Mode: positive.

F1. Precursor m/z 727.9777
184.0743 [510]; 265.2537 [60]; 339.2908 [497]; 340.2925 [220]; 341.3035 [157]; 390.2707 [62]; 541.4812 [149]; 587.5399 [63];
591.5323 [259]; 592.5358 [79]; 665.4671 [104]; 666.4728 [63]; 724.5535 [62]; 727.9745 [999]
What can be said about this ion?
Unassigned. Observed at 10.2 min.

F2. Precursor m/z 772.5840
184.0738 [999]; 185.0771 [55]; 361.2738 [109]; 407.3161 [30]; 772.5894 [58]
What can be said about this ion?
Best ion formula, uncertain: C43H83NO8P+. Estimated probability 0.67. Observed at 10.3 min.
Annotated peaks: 184.0738: C5H15NO4P+; 361.2738: C23H37O3+; 772.5894: precursor

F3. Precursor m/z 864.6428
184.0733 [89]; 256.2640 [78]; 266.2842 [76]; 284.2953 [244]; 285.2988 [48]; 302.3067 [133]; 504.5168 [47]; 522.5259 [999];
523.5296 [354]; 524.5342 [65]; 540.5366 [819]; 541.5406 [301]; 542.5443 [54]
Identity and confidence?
Tentatively the lipid Hex2Cer 34:0;O2 (C46H89NO13, [M+H]+). Estimated probability 0.63. Observed at 10.3 min.
Annotated peaks: 256.2640: C16H34NO+; 266.2842: C18H36N+; 284.2953: C18H38NO+; 302.3067: C18H40NO2+; 504.5168: C34H66NO+; 522.5259: C34H68NO2+; 540.5366: C34H70NO3+

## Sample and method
Source given for the study: food metagenome
MS platform: maXis
Study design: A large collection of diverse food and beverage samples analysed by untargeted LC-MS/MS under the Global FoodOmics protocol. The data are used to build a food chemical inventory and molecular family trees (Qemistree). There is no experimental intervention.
Material: spleen 6
Method: dilution 5x
Dataset: GFOP - subsets - Qemistree
